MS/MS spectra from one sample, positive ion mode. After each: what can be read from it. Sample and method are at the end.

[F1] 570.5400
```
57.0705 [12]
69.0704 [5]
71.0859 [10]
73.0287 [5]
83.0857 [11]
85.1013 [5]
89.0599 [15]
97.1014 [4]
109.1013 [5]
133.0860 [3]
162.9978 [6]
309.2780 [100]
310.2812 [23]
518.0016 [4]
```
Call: By mass alone: 109.1013 C8H13+, 89.0599 C4H9O2+, 83.0857 C6H11+, 73.0287 C3H5O2+, 71.0859 C5H11+, 69.0704 C5H9+, 57.0705 C4H9+. No formula scored well. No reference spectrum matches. It comes off at 7.1 min.

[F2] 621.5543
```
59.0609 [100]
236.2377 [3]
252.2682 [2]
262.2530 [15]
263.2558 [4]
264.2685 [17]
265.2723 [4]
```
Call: Tentative composition C38H73N2O4+. Another ion of the same compound would help confirm this. Estimated probability 0.62. It comes off at 7.3 min.
Peaks: 264.2685 C18H34N+ | 262.2530 C18H32N+ | 59.0609 C2H7N2+

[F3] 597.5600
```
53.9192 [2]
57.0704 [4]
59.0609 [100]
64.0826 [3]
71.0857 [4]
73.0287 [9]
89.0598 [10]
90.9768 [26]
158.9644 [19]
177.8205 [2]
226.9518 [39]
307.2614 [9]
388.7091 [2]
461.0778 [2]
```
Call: By mass alone: 89.0598 C4H9O2+, 73.0287 C3H5O2+, 59.0609 C2H7N2+. No formula scored well. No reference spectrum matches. It comes off at 7.4 min.

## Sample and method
Species: Homo sapiens
MS platform: Q Exactive
Sample metadata: method: C18 reverse phase, positive ESI, Q Exactive; material: feces; time: day 14; extract: ethanol-water (9:1)
